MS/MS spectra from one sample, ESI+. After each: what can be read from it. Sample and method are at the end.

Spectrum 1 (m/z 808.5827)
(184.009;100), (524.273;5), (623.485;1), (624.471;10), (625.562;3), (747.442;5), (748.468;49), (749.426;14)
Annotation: Best ion formula, uncertain: C46H83NO8P+. A better scan would help confirm this. Eluted at 1158 s.

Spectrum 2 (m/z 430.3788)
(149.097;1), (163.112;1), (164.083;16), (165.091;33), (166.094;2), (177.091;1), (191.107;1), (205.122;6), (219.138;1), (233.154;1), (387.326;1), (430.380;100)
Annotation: Small ions: 165.091 C10H13O2+. No confident formula. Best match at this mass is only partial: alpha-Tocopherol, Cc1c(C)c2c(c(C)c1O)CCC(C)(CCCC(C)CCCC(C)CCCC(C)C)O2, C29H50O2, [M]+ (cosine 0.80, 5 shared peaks). Eluted at 1181 s.

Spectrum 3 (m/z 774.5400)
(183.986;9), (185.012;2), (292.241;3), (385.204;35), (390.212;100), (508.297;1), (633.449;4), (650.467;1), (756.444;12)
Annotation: The ion is C45H77NO7P+. A better scan would help confirm this. Eluted at 1184 s.

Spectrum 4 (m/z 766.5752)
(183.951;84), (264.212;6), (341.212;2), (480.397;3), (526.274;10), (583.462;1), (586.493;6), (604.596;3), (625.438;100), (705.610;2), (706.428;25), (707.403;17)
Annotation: The ion is C44H81NO7P+. A better scan would help confirm this. Much of the strong signal is not assigned to this ion. Eluted at 1188 s.

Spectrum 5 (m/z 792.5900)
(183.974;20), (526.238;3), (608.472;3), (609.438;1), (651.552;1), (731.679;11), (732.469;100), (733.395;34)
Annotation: Best ion formula, uncertain: C46H83NO7P+. A better scan would help confirm this. Much of the strong signal is not assigned to this ion. Eluted at 1196 s.

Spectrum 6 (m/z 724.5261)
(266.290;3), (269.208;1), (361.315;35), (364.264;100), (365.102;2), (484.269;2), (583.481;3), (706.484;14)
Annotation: Best ion formula, uncertain: C41H75NO7P+. Likely class: Glycerophospholipids. Eluted at 1201 s.
Annotated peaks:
364.264: C25H34NO+

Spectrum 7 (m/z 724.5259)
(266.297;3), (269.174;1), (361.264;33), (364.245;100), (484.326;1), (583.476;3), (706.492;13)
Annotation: Best ion formula, uncertain: C41H75NO7P+. Eluted at 1209 s.

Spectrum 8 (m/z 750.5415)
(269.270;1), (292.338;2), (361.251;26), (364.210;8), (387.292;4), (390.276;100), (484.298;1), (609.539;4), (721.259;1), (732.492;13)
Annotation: Best ion formula, uncertain: C43H77NO7P+. Likely class: Glycerophospholipids. Eluted at 1219 s.
Annotated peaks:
361.251: C19H38O4P+
390.276: C20H41NO4P+

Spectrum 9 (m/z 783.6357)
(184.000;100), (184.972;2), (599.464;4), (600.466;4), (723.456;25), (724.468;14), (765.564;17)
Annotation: Probably SM 40:3;O2, C45H87N2O6P, as [M+H]+. A better scan would help confirm this. Eluted at 1236 s.
Annotated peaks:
184.000: C3H7NO6P+

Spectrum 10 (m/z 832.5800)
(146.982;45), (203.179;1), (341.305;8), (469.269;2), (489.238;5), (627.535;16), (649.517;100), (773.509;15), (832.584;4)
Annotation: Tentatively the lipid PC 38:4 (C46H84NO8P, [M+Na]+). Eluted at 1242 s.
Annotated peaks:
146.982: C2H5NaO4P+
341.305: C21H41O3+
489.238: C25H39NaO6P+
627.535: C41H71O4+
773.509: C43H75NaO8P+ loss of C3H9N
832.584: C46H84NNaO8P+ (precursor)

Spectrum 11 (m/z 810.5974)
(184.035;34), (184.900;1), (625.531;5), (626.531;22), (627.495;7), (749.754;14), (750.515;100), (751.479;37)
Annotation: Best ion formula, uncertain: C46H85NO8P+. A better scan would help confirm this. Eluted at 1248 s.

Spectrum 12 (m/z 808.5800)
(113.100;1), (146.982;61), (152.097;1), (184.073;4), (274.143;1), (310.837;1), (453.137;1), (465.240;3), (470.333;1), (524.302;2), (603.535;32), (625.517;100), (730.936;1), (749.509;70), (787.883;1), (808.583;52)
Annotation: Best ion formula, uncertain: C44H84NNaO8P+. Likely class: Glycerophospholipids. Eluted at 1249 s.
Annotated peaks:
146.982: C2H5NaO4P+
603.535: C39H71O4+
749.509: C41H75NaO8P+ loss of C3H9N
808.583: C44H84NNaO8P+ (precursor)

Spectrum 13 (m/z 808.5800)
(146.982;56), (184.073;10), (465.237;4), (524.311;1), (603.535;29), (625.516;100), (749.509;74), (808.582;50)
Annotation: Best ion formula, uncertain: C44H84NNaO8P+. Likely class: Glycerophospholipids. Eluted at 1258 s.
Annotated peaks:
146.982: C2H5NaO4P+
603.535: C39H71O4+
749.509: C41H75NaO8P+ loss of C3H9N
808.582: C44H84NNaO8P+ (precursor)

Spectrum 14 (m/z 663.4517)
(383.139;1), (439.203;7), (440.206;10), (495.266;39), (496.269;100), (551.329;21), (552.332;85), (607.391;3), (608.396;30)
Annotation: Likely Tris(2,4-di-tert-butylphenyl)phosphate, CC(C)(C)c1ccc(OP(=O)(Oc2ccc(C(C)(C)C)cc2C(C)(C)C)Oc2ccc(C(C)(C)C)cc2C(C)(C)C)c(C(C)(C)C)c1 (C42H63O4P, [M+H]+). Eluted at 1259 s.

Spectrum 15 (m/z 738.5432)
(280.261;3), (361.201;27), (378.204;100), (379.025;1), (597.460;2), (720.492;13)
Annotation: The ion is C42H77NO7P+. Likely class: Glycerophospholipids. A better scan would help confirm this. Eluted at 1263 s.
Annotated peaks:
378.204: C17H33NO6P+

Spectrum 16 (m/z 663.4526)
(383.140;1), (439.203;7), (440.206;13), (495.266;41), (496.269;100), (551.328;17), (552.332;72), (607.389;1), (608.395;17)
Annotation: Likely Tris(2,4-di-tert-butylphenyl)phosphate, CC(C)(C)c1ccc(OP(=O)(Oc2ccc(C(C)(C)C)cc2C(C)(C)C)Oc2ccc(C(C)(C)C)cc2C(C)(C)C)c(C(C)(C)C)c1 (C42H63O4P, [M+H]+). Eluted at 1267 s.

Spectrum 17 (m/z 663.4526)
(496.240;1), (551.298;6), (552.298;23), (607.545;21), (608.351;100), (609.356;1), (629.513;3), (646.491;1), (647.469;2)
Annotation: The ion is C42H64O4P+. A better scan would help confirm this. Much of the strong signal is not assigned to this ion. Eluted at 1268 s.

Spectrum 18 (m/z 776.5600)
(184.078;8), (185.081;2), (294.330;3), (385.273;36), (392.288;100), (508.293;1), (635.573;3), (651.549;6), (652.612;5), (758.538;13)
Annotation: Best ion formula, uncertain: C45H79NO7P+. A better scan would help confirm this. Eluted at 1280 s.

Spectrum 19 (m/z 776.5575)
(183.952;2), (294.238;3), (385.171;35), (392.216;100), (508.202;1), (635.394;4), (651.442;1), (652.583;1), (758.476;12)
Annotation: The ion is C45H79NO7P+. A better scan would help confirm this. Eluted at 1289 s.

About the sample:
Organism: Homo sapiens
Instrument: LTQ Velos ETD
Clinical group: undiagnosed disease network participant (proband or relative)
Method: LC-MS/MS lipidomics, positive mode
Material: blood plasma
Project: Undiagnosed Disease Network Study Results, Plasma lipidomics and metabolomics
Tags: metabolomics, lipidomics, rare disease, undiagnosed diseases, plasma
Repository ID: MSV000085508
